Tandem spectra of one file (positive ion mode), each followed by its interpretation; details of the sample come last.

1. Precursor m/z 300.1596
94.081  6 | 95.085  9 <C7H11+> | 103.055  7 | 109.100  9 | 111.079  8 | 112.073  7 | 119.087  6 | 128.062  6 | 131.083  11 | 133.103  9 | 138.091  6 <C8H12NO+> | 141.069  44 <C11H9+> | 147.115  8 | 149.132  7 <C11H17+> | 159.081  11 <C11H11O+> | 169.064  100 <C12H9O+> | 170.062  8 | 175.148  7 <C13H19+> | 177.056  6 | 187.077  11 | 188.080  15 | 189.166  10 | 197.059  26 <C13H9O2+> | 215.069  17 <C13H11O3+ (C5H11N lost)> | 216.074  13 | 232.113  6 | 233.083  6
-> Best ion formula, uncertain: C18H22NO3+. This scan alone may not settle the call. Confidence 0.83. tR 5.0 min.

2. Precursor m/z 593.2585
158.995  6 | 166.043  5 | 177.032  3 | 180.102  6 <C10H14NO2+> | 184.070  4 | 261.026  4 | 277.133  7 <C18H17N2O+> | 307.190  10 <C18H27O4+> | 308.123  100 | 309.099  7 <C19H14N2NaO+> | 309.128  14 | 333.132  4 | 335.259  6 | 491.288  4 | 582.018  4 | 591.438  4
-> Best ion formula, uncertain: C34H38N2NaO6+. This scan alone may not settle the call. Confidence 0.89. tR 5.9 min.

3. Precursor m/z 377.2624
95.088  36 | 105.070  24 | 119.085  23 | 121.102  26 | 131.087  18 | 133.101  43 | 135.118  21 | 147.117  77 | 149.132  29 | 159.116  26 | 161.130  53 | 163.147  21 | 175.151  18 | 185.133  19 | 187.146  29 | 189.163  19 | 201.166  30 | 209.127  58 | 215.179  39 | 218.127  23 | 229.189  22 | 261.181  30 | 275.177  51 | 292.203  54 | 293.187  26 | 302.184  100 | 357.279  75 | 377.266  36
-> [M+H]+ of C21H33N3O3; best candidate, uncertain: CC(C)(C)C(=O)Nc1cc(NC(=O)C(C)(C)C)cc(NC(=O)C(C)(C)C)c1. What was isolated is the M+1 isotope of that ion. Confidence 0.58. tR 6.0 min.

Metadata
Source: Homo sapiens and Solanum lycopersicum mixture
Acquired on: maXis
Material: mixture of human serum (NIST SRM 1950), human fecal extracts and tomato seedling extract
Serum percent: 20
Extract: 70/30 methanol/water, SPE Oasis HLB
Project: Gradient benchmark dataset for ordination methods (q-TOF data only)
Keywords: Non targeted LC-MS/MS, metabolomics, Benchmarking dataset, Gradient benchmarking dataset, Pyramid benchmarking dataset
